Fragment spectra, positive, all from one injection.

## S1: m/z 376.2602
57.071 : 12 "C4H9+"
59.061 : 12 "C2H7N2+"
69.034 : 3 "C4H5O+"
85.029 : 4 "C4H5O2+"
88.113 : 17 "C5H14N+"
125.071 : 1 "C6H9N2O+"
126.055 : 2 "C6H8NO2+"
164.071 : 4 "C9H10NO2+"
166.086 : 1 "C9H12NO2+"
209.129 : 9 "C11H17N2O2+"
218.129 : 4 "C12H16N3O+"
219.113 : 2 "C12H15N2O2+"
224.092 : 9
275.175 : 5 "C16H23N2O2+"
292.202 : 7 "C16H26N3O2+"
293.185 : 6
294.190 : 1
302.186 : 12 "C17H24N3O2+"
303.189 : 2
313.120 : 1
358.249 : 1 "C21H32N3O2+"
376.260 : 100 "C21H34N3O3+ precursor"
Call: [M+H]+ of C21H33N3O3; best candidate, uncertain: CC(C)(C)C(=O)Nc1cc(NC(=O)C(C)(C)C)cc(NC(=O)C(C)(C)C)c1. RT 118 s.
Structure candidates for C21H33N3O3 [M+H]+, most likely first: CC(C)(C)C(=O)Nc1cc(NC(=O)C(C)(C)C)cc(NC(=O)C(C)(C)C)c1 (0.64); CC(C)(C)C(=O)Nc1cccc(NC(=O)C(C)(C)C)c1NC(=O)C(C)(C)C (0.04); N-[3,5-bis(2-methylbutanoylamino)phenyl]-2-methylbutanamide, CCC(C)C(=O)Nc1cc(NC(=O)C(C)CC)cc(NC(=O)C(C)CC)c1 (0.04); CC(C)CC(=O)Nc1cc(NC(=O)C(C)(C)C)cc(NC(=O)C(C)(C)C)c1 (0.03); something else (0.25)

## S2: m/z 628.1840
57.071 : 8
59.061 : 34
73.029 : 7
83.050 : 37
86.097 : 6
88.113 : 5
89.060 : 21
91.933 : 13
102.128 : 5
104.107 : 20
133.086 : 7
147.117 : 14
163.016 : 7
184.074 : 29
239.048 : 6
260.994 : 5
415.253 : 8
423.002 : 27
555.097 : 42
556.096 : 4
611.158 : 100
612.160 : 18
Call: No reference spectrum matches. No confident formula. Losses from the precursor: NH3 to 611.158. Low-mass fragments fit 147.117 C11H15+, 104.107 C5H14NO+, 89.060 C4H9O2+, 88.113 C5H14N+, 86.097 C5H12N+, 73.029 C3H5O2+, 59.061 C2H7N2+, 57.071 C4H9+. RT 121 s.

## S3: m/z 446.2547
59.061 : 14
69.034 : 9 "C4H5O+"
71.086 : 3
85.029 : 3
85.102 : 3
88.113 : 5
95.016 : 4
107.086 : 15 "C8H11+"
111.045 : 3
119.086 : 100 "C9H11+"
120.089 : 6
129.055 : 4
133.065 : 3
135.081 : 31 "C9H11O+"
145.068 : 4
149.023 : 38 "C8H5O3+"
163.148 : 3
167.034 : 6 "C8H7O4+"
281.138 : 4 "C15H21O5+"
321.175 : 3
415.212 : 13 "C24H31O6+"
416.215 : 3
Call: Ion C25H36NO6+, likely [M+NH4]+ of C25H32O6; structure open. A better scan would help confirm this. RT 121 s.
Structure candidates for C25H32O6 [M+NH4]+, most likely first: Cc1ccc(C2OC(C(O)CO)C3OC(c4ccc(C)c(C)c4)OC(C)C3O2)cc1C (0.11); Cc1ccc(C2OC3COC(c4ccc(C(C)C)cc4)OC3C(C(O)CO)O2)cc1C (0.07); Cc1ccc(C2OCC3OC(c4ccc(C(C)C)cc4)OC(C(O)CO)C3O2)cc1C (0.04); something else (0.78)

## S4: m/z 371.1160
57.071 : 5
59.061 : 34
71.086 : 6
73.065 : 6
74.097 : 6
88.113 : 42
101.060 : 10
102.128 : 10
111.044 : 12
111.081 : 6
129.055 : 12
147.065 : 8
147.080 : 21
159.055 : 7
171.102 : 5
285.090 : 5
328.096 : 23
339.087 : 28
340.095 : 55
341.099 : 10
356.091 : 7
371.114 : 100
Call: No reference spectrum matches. No confident formula. Low-mass fragments fit 102.128 C6H16N+, 88.113 C5H14N+, 74.097 C4H12N+, 71.086 C5H11+, 59.061 C2H7N2+, 57.071 C4H9+. RT 113 s.

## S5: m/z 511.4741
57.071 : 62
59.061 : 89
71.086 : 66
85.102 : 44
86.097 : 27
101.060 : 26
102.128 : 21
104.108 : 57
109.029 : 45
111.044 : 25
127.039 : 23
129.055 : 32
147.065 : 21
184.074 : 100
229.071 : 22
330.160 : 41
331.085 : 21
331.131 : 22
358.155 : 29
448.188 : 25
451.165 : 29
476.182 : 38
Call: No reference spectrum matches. No confident formula. Low-mass fragments fit 104.108 C5H14NO+, 102.128 C6H16N+, 86.097 C5H12N+, 85.102 C6H13+, 71.086 C5H11+, 59.061 C2H7N2+, 57.071 C4H9+. RT 114 s.

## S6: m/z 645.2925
59.061 : 6 "C2H7N2+"
152.071 : 6 "C8H10NO2+"
184.073 : 9
194.082 : 6 "C10H12NO3+"
225.102 : 9
253.097 : 34 "C15H13N2O2+"
295.108 : 45 "C17H15N2O3+"
296.110 : 6
297.124 : 44 "C17H17N2O3+"
298.128 : 6
301.155 : 12 "C17H21N2O3+"
344.176 : 17 "C22H22N3O+"
402.182 : 7 "C24H24N3O3+"
462.203 : 27 "C26H28N3O5+"
463.212 : 21
494.230 : 49 "C27H32N3O6+"
495.232 : 9
537.252 : 11
581.240 : 100 "C33H33N4O6+"
582.243 : 27
613.266 : 22 "C34H37N4O7+"
614.271 : 6
Call: Ion C35H41N4O8+, likely [M+H]+ of C35H40N4O8; structure open. RT 120 s.
Structure candidates for C35H40N4O8 [M+H]+, most likely first: C=CC1=C(C)C(=C(OC)c2[nH]c(C(OC)c3[nH]c(C=C4NC(=O)C(C)=C4C=C)c(C)c3CCC(=O)O)c(CCC(=O)O)c2C)NC1=O (0.19); something else (0.81)

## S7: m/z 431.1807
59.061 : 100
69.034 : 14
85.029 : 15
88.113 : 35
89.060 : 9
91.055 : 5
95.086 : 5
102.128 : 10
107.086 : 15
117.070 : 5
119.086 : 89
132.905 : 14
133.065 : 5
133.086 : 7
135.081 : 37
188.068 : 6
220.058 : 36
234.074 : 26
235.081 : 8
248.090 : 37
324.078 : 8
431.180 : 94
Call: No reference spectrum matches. Formula candidates: C22H27N2O7+ (score 0.27, explains 93%). Low-mass fragments fit 119.086 C9H11+, 107.086 C8H11+, 102.128 C6H16N+, 95.086 C7H11+, 91.055 C7H7+, 89.060 C4H9O2+, 88.113 C5H14N+, 85.029 C4H5O2+, 59.061 C2H7N2+. RT 114 s.

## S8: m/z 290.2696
57.071 : 2 "C4H9+"
69.034 : 2 "C4H5O+"
70.066 : 6 "C4H8N+"
71.086 : 2
77.016 : 2
85.029 : 3 "C4H5O2+"
88.076 : 16 "C4H10NO+"
89.016 : 2
101.060 : 2
102.092 : 9 "C5H12NO+"
102.128 : 2
113.000 : 2
127.016 : 4
144.081 : 2
165.032 : 3
188.071 : 2
199.050 : 2
216.066 : 3
228.232 : 44 "C14H30NO+"
229.236 : 6
272.259 : 3 "C16H34NO2+"
290.269 : 100 "C16H36NO3+ precursor"
Call: Tentatively 2-[decyl-[2-(2-hydroxyethoxy)ethyl]amino]ethanol, CCCCCCCCCCN(CCO)CCOCCO or a related isomer (C16H35NO3, [M+H]+). Class: Organonitrogen compounds. RT 118 s.
Structure candidates for C16H35NO3 [M+H]+, most likely first: 2-[decyl-[2-(2-hydroxyethoxy)ethyl]amino]ethanol, CCCCCCCCCCN(CCO)CCOCCO (0.68); something else (0.32)

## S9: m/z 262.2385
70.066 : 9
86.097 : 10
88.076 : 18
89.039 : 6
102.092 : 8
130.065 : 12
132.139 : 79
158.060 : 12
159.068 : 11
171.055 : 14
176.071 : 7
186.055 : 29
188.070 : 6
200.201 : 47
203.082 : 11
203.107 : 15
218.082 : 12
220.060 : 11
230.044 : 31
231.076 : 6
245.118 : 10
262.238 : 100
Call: Ion formula probably C14H32NO3+. RT 114 s.

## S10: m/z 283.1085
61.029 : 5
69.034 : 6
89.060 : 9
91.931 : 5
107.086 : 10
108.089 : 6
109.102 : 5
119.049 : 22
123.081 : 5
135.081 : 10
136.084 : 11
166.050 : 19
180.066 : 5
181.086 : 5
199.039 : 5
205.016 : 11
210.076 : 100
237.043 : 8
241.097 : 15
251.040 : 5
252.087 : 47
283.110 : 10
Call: Ion formula probably C16H15N2O3+. A better scan would help confirm this. Some main peaks are unassigned, so the spectrum may be mixed. RT 115 s.

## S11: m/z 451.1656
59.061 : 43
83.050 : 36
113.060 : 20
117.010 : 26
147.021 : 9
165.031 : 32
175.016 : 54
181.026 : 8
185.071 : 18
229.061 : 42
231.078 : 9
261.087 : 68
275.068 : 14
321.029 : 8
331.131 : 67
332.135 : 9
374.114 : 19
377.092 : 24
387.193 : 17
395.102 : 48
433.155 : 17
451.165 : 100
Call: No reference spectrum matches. Formula candidates: C21H28N2O7P+ (score 0.13, explains 97%). Losses from the precursor: H2O to 433.155. Low-mass fragments fit 59.061 C2H7N2+. RT 113 s.

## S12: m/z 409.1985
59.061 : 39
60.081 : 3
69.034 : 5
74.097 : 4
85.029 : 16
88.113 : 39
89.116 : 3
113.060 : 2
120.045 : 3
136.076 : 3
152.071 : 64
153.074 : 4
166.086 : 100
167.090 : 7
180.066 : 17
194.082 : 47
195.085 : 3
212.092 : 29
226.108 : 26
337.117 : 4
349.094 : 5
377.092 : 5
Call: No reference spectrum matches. Formula candidates: C19H26N6NaO3+ (score 0.26, explains 92%). Low-mass fragments fit 88.113 C5H14N+, 85.029 C4H5O2+, 69.034 C4H5O+, 59.061 C2H7N2+. RT 114 s.

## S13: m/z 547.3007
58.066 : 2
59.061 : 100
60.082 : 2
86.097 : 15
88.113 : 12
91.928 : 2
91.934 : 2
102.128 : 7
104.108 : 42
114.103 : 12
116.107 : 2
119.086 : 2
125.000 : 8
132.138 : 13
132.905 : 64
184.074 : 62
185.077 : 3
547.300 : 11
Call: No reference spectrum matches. No confident formula. Low-mass fragments fit 132.138 C7H18NO+, 104.108 C5H14NO+, 102.128 C6H16N+, 88.113 C5H14N+, 86.097 C5H12N+, 59.061 C2H7N2+. RT 120 s.

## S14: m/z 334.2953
57.071 : 1
59.061 : 8
70.066 : 8 "C4H8N+"
74.097 : 2 "C4H12N+"
79.054 : 1
84.081 : 2 "C5H10N+"
88.076 : 2 "C4H10NO+"
91.932 : 2
95.086 : 2 "C7H11+"
99.045 : 1 "C5H7O2+"
102.092 : 3 "C5H12NO+"
132.102 : 8 "C6H14NO2+"
133.065 : 2
146.117 : 3 "C7H16NO2+"
147.081 : 3
149.023 : 1
210.222 : 1
222.014 : 1
228.233 : 15 "C14H30NO+"
272.258 : 33 "C16H34NO2+"
273.262 : 5
334.295 : 100 "C18H40NO4+ precursor"
Call: Tentatively 2-[2-[decyl-[2-(2-hydroxyethoxy)ethyl]amino]ethoxy]ethanol, CCCCCCCCCCN(CCOCCO)CCOCCO or a related isomer (C18H39NO4, [M+H]+). RT 120 s.
Structure candidates for C18H39NO4 [M+H]+, most likely first: 2-[2-[decyl-[2-(2-hydroxyethoxy)ethyl]amino]ethoxy]ethanol, CCCCCCCCCCN(CCOCCO)CCOCCO (0.61); something else (0.39)

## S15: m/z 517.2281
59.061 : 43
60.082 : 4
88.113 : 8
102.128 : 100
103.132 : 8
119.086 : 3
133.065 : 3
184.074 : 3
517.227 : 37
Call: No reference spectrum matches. No confident formula. Low-mass fragments fit 102.128 C6H16N+, 88.113 C5H14N+, 59.061 C2H7N2+. RT 117 s.

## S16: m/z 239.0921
81.071 : 5 "C6H9+"
89.060 : 8 "C4H9O2+"
95.086 : 6 "C7H11+"
98.097 : 13
98.976 : 7
102.128 : 13
123.081 : 5 "C8H11O+"
156.138 : 25
157.142 : 5
166.050 : 6
176.022 : 6
177.091 : 12 "C11H13O2+"
179.038 : 5
179.070 : 55 "C10H11O3+"
180.063 : 9
193.086 : 40 "C11H13O3+"
195.102 : 13 "C11H15O3+"
197.081 : 58 "C10H13O4+"
198.186 : 100
199.189 : 9
221.081 : 35 "C12H13O4+"
239.092 : 19 "C12H15O5+ precursor"
Call: Ion C12H15O5+, likely [M+H]+ of C12H14O5; structure open. RT 114 s.

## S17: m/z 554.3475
59.061 : 27
60.082 : 6 "C3H10N+"
86.097 : 22 "C5H12N+"
88.113 : 4
102.128 : 2
104.108 : 56 "C5H14NO+"
105.111 : 2
109.029 : 2
125.000 : 9 "C2H6O4P+"
184.074 : 100
185.077 : 2
403.187 : 5
518.325 : 17 "C26H49NO7P+"
519.327 : 3
536.336 : 27 "C26H51NO8P+"
537.338 : 5
554.348 : 8 "C26H53NO9P+ precursor"
Call: Tentatively the lipid PC 18:0;O (C26H52NO9P, [M+H]+). RT 114 s.

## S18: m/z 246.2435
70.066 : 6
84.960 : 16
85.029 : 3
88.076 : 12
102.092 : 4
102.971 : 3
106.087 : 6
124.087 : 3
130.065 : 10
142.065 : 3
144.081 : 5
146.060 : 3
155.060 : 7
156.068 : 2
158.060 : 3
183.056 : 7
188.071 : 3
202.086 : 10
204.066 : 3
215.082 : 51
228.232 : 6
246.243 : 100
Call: The ion is C14H32NO2+. A better scan would help confirm this. RT 115 s.

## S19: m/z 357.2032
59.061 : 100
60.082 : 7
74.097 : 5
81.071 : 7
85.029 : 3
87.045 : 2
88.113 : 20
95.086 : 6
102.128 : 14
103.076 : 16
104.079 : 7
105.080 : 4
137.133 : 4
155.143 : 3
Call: Ion formula probably C22H29O4+. A better scan would help confirm this. Some main peaks are unassigned, so the spectrum may be mixed. RT 118 s.

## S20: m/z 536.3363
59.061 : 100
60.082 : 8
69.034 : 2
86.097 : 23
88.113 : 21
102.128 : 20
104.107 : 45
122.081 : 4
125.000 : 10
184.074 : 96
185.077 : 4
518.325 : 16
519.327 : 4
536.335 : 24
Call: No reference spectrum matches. Formula candidates: C28H46N3O7+ (score 0.08, explains 83%). Losses from the precursor: H2O to 518.325. Low-mass fragments fit 104.107 C5H14NO+, 102.128 C6H16N+, 88.113 C5H14N+, 86.097 C5H12N+, 60.082 C3H10N+, 59.061 C2H7N2+. RT 117 s.

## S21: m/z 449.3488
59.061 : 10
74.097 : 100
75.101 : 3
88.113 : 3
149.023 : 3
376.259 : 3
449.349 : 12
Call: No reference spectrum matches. Formula candidates: C25H45N4O3+ (score 0.49, explains 84%). Low-mass fragments fit 74.097 C4H12N+, 59.061 C2H7N2+. RT 121 s.

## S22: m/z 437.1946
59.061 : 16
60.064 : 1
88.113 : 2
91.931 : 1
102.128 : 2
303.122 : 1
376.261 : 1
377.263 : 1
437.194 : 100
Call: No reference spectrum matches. No confident formula. Low-mass fragments fit 102.128 C6H16N+, 88.113 C5H14N+, 59.061 C2H7N2+. RT 116 s.

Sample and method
Organism: Homo sapiens
Instrument: Q-Exactive
Preparation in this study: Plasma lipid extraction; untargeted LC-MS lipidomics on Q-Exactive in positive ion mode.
Method: positive mode LC-MS, Q-Exactive
Material: plasma
Clinical group: normal control
Project: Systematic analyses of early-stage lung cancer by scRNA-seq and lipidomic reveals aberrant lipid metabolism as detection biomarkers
